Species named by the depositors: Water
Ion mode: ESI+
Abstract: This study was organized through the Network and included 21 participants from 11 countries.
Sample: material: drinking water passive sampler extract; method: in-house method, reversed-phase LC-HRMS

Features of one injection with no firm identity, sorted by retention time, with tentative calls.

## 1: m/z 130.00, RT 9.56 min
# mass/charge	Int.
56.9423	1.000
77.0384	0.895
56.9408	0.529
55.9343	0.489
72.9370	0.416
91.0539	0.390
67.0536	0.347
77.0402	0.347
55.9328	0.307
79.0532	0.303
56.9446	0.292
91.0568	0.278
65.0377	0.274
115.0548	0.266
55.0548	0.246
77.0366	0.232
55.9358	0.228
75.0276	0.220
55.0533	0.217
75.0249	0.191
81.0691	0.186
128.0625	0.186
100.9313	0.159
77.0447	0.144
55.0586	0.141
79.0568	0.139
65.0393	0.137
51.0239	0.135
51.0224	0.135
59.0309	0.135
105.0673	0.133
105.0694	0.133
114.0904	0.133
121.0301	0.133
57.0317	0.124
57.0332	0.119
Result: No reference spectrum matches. No formula scored well.

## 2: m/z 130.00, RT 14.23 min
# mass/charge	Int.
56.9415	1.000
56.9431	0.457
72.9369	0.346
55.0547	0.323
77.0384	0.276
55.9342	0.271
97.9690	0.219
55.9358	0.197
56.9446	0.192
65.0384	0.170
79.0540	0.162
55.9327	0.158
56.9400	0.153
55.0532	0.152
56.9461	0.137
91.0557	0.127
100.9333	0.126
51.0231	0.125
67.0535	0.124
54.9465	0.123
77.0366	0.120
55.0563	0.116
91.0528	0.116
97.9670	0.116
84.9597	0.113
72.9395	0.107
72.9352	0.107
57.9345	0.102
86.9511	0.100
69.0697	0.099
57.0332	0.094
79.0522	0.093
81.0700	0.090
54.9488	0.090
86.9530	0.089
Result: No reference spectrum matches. No formula scored well.

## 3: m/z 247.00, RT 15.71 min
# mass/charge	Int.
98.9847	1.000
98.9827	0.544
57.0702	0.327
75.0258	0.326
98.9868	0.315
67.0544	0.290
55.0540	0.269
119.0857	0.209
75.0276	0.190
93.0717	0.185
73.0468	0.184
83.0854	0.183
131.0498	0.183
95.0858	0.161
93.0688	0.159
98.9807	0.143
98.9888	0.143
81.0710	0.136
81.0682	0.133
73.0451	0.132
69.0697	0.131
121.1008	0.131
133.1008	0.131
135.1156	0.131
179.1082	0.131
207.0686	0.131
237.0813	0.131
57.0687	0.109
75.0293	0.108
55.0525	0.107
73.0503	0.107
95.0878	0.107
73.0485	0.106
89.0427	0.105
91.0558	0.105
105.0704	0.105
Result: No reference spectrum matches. No formula scored well. Low-mass fragments fit 67.0544 C5H7+, 55.0540 C4H7+.

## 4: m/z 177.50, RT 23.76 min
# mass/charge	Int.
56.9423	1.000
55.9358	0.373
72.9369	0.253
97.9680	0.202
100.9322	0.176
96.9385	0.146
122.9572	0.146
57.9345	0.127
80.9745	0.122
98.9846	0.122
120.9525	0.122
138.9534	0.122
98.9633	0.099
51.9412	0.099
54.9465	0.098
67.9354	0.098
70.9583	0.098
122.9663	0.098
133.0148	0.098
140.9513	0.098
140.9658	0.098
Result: Likely inorganic or metal-containing ion. This scan alone may not settle the call.

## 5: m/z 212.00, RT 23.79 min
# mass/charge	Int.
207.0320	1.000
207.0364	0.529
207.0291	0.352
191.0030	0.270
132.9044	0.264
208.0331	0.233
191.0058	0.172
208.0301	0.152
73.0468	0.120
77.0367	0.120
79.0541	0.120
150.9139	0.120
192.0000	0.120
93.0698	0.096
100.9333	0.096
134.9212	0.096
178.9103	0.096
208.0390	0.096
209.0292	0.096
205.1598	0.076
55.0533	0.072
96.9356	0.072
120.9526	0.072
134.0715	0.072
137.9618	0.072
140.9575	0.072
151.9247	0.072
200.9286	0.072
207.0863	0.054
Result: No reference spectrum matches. No formula scored well.
